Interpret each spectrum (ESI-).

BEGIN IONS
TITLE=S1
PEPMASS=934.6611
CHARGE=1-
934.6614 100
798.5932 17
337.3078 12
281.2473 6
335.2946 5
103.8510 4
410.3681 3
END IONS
Best ion formula, uncertain: C51H98ClNO9P-. This ion alone may not settle the call. RT 12.7 min. Energy setting: 25.
Annotated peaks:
934.6614 = precursor
798.5932 = C45H85NO8P-
337.3078 = C22H41O2-
281.2473 = C18H33O2-

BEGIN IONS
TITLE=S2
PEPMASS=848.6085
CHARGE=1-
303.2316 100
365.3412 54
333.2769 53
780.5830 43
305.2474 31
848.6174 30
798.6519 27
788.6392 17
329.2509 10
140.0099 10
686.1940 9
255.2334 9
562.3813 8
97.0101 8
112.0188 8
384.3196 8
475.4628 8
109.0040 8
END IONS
Likely the lipid PE 44:5 (C49H88NO8P, [M-H]-). RT 12.8 min. Energy setting: 25.
Annotated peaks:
848.6174 = precursor
780.5830 = C45H83NO7P- loss of C4H4O
333.2769 = C22H37O2-
303.2316 = C20H31O2-
140.0099 = C2H7NO4P-

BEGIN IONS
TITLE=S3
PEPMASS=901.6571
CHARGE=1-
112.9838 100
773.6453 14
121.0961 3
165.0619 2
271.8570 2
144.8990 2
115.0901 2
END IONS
Best ion formula, uncertain: C47H95N2NaO10P-. This ion alone may not settle the call. Some main peaks are unassigned, so the spectrum may be mixed. RT 12.9 min. Energy setting: 25.

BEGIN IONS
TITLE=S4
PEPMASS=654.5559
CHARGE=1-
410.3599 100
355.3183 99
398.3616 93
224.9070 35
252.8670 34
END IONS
Tentatively the lipid Cer 40:2;O2 (C40H77NO3, [M+Cl]-). This ion alone may not settle the call. RT 12.9 min. Energy setting: 25.
Annotated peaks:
410.3599 = C25H48NO3-
398.3616 = C24H48NO3-
355.3183 = C22H43O3-

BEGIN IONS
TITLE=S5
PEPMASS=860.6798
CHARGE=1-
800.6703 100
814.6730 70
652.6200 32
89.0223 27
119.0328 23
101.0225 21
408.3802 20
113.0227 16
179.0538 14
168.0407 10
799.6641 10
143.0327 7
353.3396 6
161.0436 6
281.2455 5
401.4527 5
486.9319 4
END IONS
Best ion formula, uncertain: C48H94NO11-. RT 12.9 min. Energy setting: 25.
Annotated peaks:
814.6730 = C47H92NO9- loss of CH2O2
652.6200 = C41H82NO4-
353.3396 = C23H45O2-
281.2455 = C18H33O2-
179.0538 = C6H11O6-
161.0436 = C6H9O5-
113.0227 = C5H5O3-

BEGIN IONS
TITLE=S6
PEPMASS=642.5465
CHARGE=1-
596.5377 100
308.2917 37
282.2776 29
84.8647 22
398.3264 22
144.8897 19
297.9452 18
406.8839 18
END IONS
Likely inorganic or metal-containing ion. RT 12.9 min. Energy setting: 25.

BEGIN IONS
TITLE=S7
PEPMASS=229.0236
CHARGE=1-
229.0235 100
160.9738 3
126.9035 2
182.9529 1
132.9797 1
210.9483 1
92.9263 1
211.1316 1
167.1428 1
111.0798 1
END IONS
Likely inorganic or metal-containing ion. RT 12.9 min. Energy setting: 25.

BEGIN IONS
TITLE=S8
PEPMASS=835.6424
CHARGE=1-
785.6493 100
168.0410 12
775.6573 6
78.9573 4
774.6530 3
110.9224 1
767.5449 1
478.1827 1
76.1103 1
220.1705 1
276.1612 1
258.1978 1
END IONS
Best ion formula, uncertain: C46H93ClN2O6P-. This ion alone may not settle the call. RT 13.0 min. Energy setting: 25.

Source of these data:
Mass spectrometer: Thermo Q Exactive Plus Orbitrap
Study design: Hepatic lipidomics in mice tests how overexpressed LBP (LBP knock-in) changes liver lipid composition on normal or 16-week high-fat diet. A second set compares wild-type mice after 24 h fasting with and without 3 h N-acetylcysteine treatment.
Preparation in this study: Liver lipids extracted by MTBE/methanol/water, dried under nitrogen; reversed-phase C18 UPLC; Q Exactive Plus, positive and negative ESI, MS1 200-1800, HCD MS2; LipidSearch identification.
Run details: run type: pooled QC; method: negative mode, reversed phase C18; chromatography: Reversed phase; ACQUITY UPLC CSH C18 (100 x 2.1mm,1.7um); material: Liver
Dataset: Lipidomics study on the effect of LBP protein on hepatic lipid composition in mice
